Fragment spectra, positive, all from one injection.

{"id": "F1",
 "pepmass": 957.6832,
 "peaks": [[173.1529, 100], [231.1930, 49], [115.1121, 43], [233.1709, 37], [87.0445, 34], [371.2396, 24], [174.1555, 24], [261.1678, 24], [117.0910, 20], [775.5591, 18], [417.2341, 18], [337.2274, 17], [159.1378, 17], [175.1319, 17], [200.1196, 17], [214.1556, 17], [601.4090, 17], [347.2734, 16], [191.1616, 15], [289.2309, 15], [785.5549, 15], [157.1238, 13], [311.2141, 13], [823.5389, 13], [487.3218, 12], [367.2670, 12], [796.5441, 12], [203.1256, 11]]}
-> Small ions: 115.1121 C7H15O+, 87.0445 C4H7O2+. No formula scored well. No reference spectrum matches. Observed at 9.5 min.

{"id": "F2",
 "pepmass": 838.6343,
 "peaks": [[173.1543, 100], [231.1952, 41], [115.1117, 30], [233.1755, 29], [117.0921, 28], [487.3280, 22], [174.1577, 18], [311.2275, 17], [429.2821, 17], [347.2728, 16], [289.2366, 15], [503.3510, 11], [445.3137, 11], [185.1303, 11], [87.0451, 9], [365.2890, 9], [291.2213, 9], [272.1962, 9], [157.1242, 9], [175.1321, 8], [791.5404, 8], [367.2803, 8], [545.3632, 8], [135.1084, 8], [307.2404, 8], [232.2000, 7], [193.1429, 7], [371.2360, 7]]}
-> Small ions: 87.0451 C4H7O2+. No formula scored well. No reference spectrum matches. Observed at 9.7 min.

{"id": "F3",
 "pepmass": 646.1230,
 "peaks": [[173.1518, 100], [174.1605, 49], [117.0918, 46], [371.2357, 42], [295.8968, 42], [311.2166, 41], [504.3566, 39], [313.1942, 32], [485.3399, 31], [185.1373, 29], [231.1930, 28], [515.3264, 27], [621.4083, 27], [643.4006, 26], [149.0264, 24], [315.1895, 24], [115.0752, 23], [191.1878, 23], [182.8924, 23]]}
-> Small ions: 117.0918 C6H13O2+. No formula scored well. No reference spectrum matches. Observed at 9.5 min.

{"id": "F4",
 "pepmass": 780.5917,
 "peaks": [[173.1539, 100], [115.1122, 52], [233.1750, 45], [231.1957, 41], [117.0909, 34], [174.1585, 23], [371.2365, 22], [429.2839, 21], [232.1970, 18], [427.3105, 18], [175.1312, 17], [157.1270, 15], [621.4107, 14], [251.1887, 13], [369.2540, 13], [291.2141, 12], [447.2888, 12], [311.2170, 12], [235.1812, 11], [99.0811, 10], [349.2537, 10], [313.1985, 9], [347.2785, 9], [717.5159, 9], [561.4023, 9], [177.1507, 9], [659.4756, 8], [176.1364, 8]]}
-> Small ions: 115.1122 C7H15O+, 99.0811 C6H11O+. No formula scored well. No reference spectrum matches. Observed at 9.4 min.

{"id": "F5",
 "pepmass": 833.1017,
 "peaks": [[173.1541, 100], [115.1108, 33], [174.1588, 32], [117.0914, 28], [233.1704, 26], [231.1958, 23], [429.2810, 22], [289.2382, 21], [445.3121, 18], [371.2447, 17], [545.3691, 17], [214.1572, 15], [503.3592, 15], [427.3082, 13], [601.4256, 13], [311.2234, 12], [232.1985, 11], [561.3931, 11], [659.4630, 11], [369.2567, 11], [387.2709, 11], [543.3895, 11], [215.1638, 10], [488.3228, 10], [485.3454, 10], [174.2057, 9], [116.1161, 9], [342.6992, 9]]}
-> Small ions: 117.0914 C6H13O2+. No formula scored well. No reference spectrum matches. Observed at 9.8 min.

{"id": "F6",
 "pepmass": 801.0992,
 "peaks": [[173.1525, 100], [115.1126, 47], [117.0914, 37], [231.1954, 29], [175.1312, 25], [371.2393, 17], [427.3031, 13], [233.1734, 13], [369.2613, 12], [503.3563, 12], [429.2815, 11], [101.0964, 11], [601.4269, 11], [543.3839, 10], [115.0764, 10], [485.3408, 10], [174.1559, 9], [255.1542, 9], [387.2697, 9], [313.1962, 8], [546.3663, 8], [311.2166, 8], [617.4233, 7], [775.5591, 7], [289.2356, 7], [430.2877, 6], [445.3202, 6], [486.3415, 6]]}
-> Small ions: 117.0914 C6H13O2+, 115.1126 C7H15O+, 115.0764 C6H11O2+, 101.0964 C6H13O+. No formula scored well. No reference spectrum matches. Observed at 9.7 min.

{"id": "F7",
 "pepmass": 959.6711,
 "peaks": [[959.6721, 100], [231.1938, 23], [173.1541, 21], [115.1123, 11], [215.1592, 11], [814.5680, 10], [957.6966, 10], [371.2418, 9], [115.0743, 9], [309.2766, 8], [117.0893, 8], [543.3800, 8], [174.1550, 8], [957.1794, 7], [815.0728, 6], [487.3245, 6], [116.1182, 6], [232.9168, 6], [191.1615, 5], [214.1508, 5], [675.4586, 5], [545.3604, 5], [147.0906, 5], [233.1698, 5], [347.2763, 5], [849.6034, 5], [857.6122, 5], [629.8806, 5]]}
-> Small ions: 116.1182 C5H14N3+, 115.1123 C7H15O+. No formula scored well. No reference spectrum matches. Observed at 9.7 min.

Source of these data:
Organism or sample type: Homo sapiens
Instrument: maXis
Preparation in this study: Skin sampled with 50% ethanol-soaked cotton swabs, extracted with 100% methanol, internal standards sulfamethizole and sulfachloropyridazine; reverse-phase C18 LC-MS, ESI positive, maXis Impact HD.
This injection: treatment: immunosuppressant therapy after organ transplant; clinical group: transplant recipients, chronic illness; material: axilla skin swab; time: lab visit; extract: methanol 100%; side: Left; method: reverse phase C18, ESI positive, maXis Impact HD
Data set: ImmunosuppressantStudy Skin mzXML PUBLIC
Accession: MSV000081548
